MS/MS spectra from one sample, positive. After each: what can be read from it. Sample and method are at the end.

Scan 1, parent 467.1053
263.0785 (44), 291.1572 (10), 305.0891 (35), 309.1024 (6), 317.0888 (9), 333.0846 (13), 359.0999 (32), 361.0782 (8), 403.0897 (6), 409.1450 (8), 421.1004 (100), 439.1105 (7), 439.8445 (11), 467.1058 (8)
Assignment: Precursor loses CH2O2 to 421.1004. Tentative formulas, best first: C18H19N4O11+ (74% of fragment height). The first would be C18H18N4O11 as [M+H]+. Under C18H19N4O11+: main product ions: 439.1105 C17H19N4O10+, 421.1004 C17H17N4O9+, 403.0897 C17H15N4O8+, 359.0999 C16H15N4O6+, 317.0888 C14H13N4O5+, 305.0891 C13H13N4O5+, 263.0785 C11H11N4O4+. Energy setting: 20.

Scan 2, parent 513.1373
114.0663 (16), 206.1172 (9), 337.1047 (100, C18H18NaO5+), 339.0734 (5), 513.1372 (7, C24H26NaO11+ (precursor))
Assignment: Best ion formula, uncertain: C24H26NaO11+. Confidence 0.57. Energy setting: 20.
Possible structures for C24H26O11 [M+Na]+ (probability): COc1c(C)c(OC2OC(C(=O)O)C(O)C(O)C2O)c(C)c2c1C(=O)CC(c1cccc(O)c1)O2, p=0.15; not listed, p=0.85

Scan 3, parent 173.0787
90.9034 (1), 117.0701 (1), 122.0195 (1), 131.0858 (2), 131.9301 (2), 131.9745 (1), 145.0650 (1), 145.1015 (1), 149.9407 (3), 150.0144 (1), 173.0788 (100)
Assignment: Best ion formula, uncertain: C6H14NaO4+. The call may need more than this one scan. Energy setting: 20.

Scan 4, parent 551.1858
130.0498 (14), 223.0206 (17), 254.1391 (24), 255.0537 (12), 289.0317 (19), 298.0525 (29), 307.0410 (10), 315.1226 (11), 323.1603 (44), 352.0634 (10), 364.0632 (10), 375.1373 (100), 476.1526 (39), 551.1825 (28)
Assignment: By mass alone: 130.0498 C5H8NO3+. Energy setting: 20.

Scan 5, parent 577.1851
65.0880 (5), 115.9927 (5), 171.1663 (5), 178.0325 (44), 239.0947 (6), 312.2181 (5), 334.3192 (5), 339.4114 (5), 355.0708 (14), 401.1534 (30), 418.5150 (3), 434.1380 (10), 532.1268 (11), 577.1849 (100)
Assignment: Precursor loses C2H7N to 532.1268, C6H8O6 to 401.1534. Energy setting: 20.

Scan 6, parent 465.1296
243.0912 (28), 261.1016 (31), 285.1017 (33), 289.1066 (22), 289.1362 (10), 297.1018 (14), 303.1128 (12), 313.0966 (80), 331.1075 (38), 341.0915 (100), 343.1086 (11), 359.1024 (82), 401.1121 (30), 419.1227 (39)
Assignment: Reads as metal adduct ion. Confidence 0.50. Energy setting: 25.

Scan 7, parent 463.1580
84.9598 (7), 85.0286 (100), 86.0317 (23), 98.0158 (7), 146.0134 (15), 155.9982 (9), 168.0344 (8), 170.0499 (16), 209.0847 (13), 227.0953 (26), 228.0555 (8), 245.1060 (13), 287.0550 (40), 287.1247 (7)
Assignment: The ion is C21H28NaO10+. This scan alone may not settle the call. Energy setting: 60.

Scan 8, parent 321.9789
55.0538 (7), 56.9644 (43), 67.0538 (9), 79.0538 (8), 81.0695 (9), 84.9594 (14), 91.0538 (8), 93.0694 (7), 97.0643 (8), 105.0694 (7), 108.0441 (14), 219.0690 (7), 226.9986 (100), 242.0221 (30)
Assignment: Precursor loses SO3 to 242.0221. By mass alone: 108.0441 C6H6NO+. Energy setting: 50.

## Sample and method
Source given for the study: Homo sapiens
Dataset: Recurrent unidentified spectra of human urine (consensus spectra)
